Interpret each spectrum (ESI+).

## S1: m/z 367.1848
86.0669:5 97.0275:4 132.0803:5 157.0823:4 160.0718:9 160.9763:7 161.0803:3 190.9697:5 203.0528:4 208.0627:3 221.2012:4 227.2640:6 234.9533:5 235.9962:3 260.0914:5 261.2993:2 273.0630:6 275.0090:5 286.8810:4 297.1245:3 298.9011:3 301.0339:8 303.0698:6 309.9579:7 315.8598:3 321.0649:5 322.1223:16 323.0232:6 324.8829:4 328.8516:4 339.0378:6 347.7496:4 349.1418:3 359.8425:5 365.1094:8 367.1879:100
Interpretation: Ion formula C18H27N2O6+; adduct and structure open. This scan alone may not settle the call. RT = 37 s

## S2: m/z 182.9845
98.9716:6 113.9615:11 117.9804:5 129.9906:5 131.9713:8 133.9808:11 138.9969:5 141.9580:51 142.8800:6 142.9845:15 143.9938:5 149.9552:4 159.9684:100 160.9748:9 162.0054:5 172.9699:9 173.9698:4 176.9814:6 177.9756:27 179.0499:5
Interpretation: Likely inorganic or metal-containing ion. RT = 38 s

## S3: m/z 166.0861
84.9586:15 96.9824:5 103.0543:7[C8H7+ (CH5NO2 lost)] 120.0801:100[C8H10N+ phenylalanine immonium] 121.0818:5 125.9844:14 143.9967:13 144.9700:4 149.0481:7 156.9727:4 162.0060:7 166.0852:48[C9H12NO2+ precursor]
Interpretation: Phenylalanine, NC(Cc1ccccc1)C(=O)O; C9H11NO2, [M+H]+. No standard was run. Likely class: Carboxylic acids and derivatives. This scan alone may not settle the call. RT = 40 s.
Possible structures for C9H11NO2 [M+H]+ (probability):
- Phenylalanine, NC(Cc1ccccc1)C(=O)O 91%
- not listed 9%

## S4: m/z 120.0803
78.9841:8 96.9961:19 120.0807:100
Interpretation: Ion formula probably C8H10N+. RT = 42 s

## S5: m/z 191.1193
85.0312:9 97.0289:8 115.0554:13[C9H7+ (C2H8N2O lost)] 118.9911:9 120.9766:5 124.9974:7 134.0598:10[C8H8NO+ (C3H7N lost)] 142.0638:14[C10H8N+ (CH7NO lost)] 143.9964:6 146.9824:7 148.0760:16[C9H10NO+ (C2H5N lost)] 149.0788:9 158.9956:19 159.0537:5 160.0755:100[C10H10NO+ (CH5N lost)] 161.0827:18 165.0034:10 165.9742:12 167.9788:9 168.9498:8 191.1198:35
Interpretation: C11H15N2O+; most likely C11H14N2O as [M+H]+. No structure assigned. Likely class: Indoles and derivatives. RT = 43 s.
Possible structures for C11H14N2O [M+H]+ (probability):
- N-Methylserotonin, CNCCc1c[nH]c2ccc(O)cc12 30%
- Norpsilocin, CNCCc1c[nH]c2cccc(O)c12 15%
- alline, CN1CCC2(O)c3ccccc3NC12 5%
- not listed 50%

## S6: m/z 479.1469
120.0814:9 154.0567:4 198.0813:4 251.0683:100 252.0665:21 253.0698:10 265.0370:4 269.0456:4[C15H9O5+] 269.0728:18 328.0140:4 332.8216:5 391.0702:4 408.8334:5 415.8373:5 434.3141:5 461.1716:6 466.3142:6 477.1430:5
Interpretation: Ion formula C28H24NaO6+; adduct and structure open. This scan alone may not settle the call. RT = 43 s

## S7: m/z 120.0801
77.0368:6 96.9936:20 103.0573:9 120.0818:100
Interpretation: Ion formula probably C8H10N+. RT = 45 s

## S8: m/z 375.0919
117.0150:4 127.0382:100[C6H7O3+] 128.0397:11 143.0095:4 151.0373:8[C8H7O3+] 201.1210:4 203.0189:4[C7H7O7+] 205.0208:6 217.0444:5 231.0420:7 260.0208:4 268.0165:4 269.2295:5 304.8784:4 310.0023:5 328.1600:4 336.8694:6 349.0702:4 354.8792:13
Interpretation: Ion formula probably C15H19O11+. This scan alone may not settle the call. RT = 49 s

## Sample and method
Sample origin: Citrus sinensis
Acquired on: maXis 4G
Preparation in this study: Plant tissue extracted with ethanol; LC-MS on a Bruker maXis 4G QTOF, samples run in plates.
Strain: Ruby Red
Hlb disease rating: 2.5
Health: Unclassified
Material: Budwood
Genotype: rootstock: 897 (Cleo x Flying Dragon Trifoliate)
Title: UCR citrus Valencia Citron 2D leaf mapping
